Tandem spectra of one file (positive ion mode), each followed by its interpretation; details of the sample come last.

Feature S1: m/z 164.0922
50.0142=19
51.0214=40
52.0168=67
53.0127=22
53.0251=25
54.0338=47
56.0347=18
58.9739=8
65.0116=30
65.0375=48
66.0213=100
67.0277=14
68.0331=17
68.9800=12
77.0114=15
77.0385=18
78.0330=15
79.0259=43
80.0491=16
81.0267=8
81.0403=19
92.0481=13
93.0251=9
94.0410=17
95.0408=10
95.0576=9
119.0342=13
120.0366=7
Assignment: C7H10N5+; most likely C7H9N5 as [M+H]+. No structure assigned. (p = 0.87). It comes off at 38 s.
Peak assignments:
119.0342: C5H3N4+ (C2H7N lost)
94.0410: C4H4N3+ (C3H6N2 lost)
80.0491: C5H6N+ (C2H4N4 lost)
78.0330: C5H4N+ (C2H6N4 lost)
67.0277: C3H3N2+ (C4H7N3 lost)
65.0116: C3HN2+ (C4H9N3 lost)
54.0338: C3H4N+
53.0127: C2HN2+
52.0168: C3H2N+
51.0214: C4H3+

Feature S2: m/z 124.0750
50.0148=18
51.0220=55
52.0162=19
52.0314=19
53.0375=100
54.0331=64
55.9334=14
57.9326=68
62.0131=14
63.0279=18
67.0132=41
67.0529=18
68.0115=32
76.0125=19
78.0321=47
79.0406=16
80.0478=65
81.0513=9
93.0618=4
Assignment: C7H10NO+; most likely C7H9NO as [M+H]+. No structure assigned. (p = 0.89). It comes off at 39 s.
Peak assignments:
80.0478: C5H6N+ (C2H4O lost)
78.0321: C5H4N+ (C2H6O lost)
68.0115: C3H2NO+ (C4H8 lost)
67.0529: C5H7+ (C2H3NO lost)
54.0331: C3H4N+ (C4H6O lost)
53.0375: C4H5+ (C3H5NO lost)
51.0220: C4H3+ (C3H7NO lost)

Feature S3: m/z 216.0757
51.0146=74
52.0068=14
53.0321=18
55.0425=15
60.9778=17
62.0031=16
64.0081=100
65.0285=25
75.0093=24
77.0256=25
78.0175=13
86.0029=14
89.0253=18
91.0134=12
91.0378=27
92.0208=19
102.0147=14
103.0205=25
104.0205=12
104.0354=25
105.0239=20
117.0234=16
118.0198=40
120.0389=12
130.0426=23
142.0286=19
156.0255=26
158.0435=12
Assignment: Best ion formula, uncertain: C11H10N3O2+. This scan alone may not settle the call. Some main peaks are unassigned, so the spectrum may be mixed. It comes off at 39 s.

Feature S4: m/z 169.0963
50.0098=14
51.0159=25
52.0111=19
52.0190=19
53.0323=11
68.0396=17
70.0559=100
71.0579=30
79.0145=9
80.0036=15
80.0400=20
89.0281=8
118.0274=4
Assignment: C8H13N2O2+; most likely C8H12N2O2 as [M+H]+. No structure assigned. Some main peaks are unassigned, so the spectrum may be mixed. It comes off at 41 s.

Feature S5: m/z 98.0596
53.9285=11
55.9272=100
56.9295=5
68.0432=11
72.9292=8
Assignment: Best ion formula, uncertain: C5H8NO+. Some main peaks are unassigned, so the spectrum may be mixed. It comes off at 41 s.

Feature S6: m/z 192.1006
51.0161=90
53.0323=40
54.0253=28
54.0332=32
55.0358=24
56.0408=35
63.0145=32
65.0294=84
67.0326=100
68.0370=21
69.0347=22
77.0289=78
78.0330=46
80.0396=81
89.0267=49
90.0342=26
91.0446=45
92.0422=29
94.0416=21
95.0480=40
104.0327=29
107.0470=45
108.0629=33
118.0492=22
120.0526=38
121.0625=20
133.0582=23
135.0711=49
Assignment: Best ion formula, uncertain: C11H14NO2+. This scan alone may not settle the call. Some main peaks are unassigned, so the spectrum may be mixed. It comes off at 42 s.

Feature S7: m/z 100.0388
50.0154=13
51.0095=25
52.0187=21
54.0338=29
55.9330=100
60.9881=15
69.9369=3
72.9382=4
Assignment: C4H6NO2+; most likely C4H5NO2 as [M+H]+. No structure assigned. Some main peaks are unassigned, so the spectrum may be mixed. It comes off at 44 s.

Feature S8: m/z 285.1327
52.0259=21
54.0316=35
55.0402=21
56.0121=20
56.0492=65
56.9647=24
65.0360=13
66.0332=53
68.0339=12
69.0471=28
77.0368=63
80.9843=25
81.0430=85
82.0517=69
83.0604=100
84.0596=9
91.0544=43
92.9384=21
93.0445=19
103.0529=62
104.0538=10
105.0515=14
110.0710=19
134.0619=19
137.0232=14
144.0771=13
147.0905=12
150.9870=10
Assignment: By mass alone: 91.0544 C7H7+, 83.0604 C4H7N2+, 56.0492 C3H6N+, 56.0121 C2H2NO+. Commonly read as 91.0544 (benzyl or tropylium), though other structures fit. No formula scored well. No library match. It comes off at 45 s.

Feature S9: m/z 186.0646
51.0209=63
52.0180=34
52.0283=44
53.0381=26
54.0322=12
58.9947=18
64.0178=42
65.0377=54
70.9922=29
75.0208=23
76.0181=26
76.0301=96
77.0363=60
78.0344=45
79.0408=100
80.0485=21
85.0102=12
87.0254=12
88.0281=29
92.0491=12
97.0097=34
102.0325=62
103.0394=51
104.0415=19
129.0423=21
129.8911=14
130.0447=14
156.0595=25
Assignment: By mass alone: 78.0344 C5H4N+, 54.0322 C3H4N+, 52.0180 C3H2N+. No formula scored well. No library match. It comes off at 45 s.

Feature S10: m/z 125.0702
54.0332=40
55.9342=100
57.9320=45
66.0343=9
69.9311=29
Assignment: Best ion formula, uncertain: C6H9N2O+. Some main peaks are unassigned, so the spectrum may be mixed. It comes off at 45 s.

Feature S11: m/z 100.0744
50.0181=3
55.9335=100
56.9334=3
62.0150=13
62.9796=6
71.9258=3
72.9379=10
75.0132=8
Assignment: Best ion formula, uncertain: C5H10NO+. Some main peaks are unassigned, so the spectrum may be mixed. It comes off at 47 s.

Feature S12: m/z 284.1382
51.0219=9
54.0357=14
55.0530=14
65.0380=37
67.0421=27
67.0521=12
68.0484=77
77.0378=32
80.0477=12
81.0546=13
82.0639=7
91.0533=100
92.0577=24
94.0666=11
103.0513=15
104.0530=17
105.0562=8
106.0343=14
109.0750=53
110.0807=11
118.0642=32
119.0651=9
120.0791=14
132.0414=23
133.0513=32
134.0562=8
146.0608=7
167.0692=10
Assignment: C16H18N3O2+; most likely C16H17N3O2 as [M+H]+. No structure assigned. (p = 0.78). It comes off at 49 s.
Peak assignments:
146.0608: C9H8NO+
120.0791: C8H10N+
118.0642: C8H8N+
109.0750: C6H9N2+
103.0513: C3H7N2O2+
91.0533: C7H7+
82.0639: C5H8N+
80.0477: C5H6N+
77.0378: C6H5+
68.0484: C4H6N+
65.0380: C5H5+
55.0530: C4H7+
51.0219: C4H3+

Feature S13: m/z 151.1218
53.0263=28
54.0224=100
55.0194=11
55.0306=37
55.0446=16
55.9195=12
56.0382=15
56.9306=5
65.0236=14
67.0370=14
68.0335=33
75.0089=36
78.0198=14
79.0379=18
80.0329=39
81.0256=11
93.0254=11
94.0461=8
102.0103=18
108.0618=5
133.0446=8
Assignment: Best ion formula, uncertain: C9H15N2+. This scan alone may not settle the call. Some main peaks are unassigned, so the spectrum may be mixed. It comes off at 50 s.

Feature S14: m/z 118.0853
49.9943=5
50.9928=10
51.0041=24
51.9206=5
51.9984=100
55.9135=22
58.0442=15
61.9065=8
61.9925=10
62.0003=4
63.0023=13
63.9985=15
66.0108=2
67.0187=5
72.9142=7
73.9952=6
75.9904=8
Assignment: Ion formula C5H12NO2+; adduct and structure open. Some main peaks are unassigned, so the spectrum may be mixed. It comes off at 52 s.

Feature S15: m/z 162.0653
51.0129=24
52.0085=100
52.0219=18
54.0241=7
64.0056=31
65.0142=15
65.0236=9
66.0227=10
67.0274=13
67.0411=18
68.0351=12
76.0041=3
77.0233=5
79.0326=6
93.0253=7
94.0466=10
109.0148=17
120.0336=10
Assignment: Ion formula C8H8N3O+; adduct and structure open. This scan alone may not settle the call. Some main peaks are unassigned, so the spectrum may be mixed. It comes off at 54 s.

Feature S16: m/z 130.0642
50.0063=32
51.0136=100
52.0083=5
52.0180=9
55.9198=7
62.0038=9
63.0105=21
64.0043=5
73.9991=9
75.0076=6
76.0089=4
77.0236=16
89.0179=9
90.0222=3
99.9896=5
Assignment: Best ion formula, uncertain: C9H8N+. Some main peaks are unassigned, so the spectrum may be mixed. It comes off at 54 s.

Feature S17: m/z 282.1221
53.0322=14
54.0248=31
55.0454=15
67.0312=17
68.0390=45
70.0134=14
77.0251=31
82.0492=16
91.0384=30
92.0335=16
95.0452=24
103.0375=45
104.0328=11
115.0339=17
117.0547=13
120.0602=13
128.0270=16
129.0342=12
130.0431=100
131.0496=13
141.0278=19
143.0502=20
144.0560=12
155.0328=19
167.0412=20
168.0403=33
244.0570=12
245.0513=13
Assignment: Ion formula C16H16N3O2+; adduct and structure open. This scan alone may not settle the call. Some main peaks are unassigned, so the spectrum may be mixed. It comes off at 55 s.

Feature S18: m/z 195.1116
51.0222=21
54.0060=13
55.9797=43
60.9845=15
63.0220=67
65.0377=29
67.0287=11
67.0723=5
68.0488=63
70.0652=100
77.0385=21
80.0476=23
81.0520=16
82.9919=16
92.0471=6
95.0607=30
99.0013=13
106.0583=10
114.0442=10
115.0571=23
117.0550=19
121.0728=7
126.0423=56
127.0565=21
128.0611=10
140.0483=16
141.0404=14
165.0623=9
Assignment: Best ion formula, uncertain: C10H15N2O2+. (p = 0.70). It comes off at 57 s.
Peak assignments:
95.0607: C5H7N2+
80.0476: C5H6N+
77.0385: C6H5+
70.0652: C4H8N+
68.0488: C4H6N+
67.0287: C3H3N2+
65.0377: C5H5+
63.0220: C5H3+
51.0222: C4H3+

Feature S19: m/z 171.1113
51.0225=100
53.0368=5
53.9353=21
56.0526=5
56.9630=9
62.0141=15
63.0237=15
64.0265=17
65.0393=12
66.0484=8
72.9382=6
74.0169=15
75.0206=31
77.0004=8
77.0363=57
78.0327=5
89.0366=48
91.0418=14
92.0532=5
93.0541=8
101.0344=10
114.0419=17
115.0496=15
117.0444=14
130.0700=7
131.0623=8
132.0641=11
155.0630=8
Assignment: Best ion formula, uncertain: C8H15N2O2+. This scan alone may not settle the call. It comes off at 57 s.

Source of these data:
Organism: Antarctic bacteria
MS platform: Agilent QTOF
Preparation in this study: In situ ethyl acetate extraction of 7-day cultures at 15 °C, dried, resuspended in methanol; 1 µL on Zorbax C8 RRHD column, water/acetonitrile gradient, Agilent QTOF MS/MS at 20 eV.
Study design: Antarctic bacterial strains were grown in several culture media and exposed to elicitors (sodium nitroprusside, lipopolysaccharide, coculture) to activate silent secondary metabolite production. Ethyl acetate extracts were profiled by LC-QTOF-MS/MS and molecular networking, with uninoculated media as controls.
Sample metadata: medium: M2
Dataset: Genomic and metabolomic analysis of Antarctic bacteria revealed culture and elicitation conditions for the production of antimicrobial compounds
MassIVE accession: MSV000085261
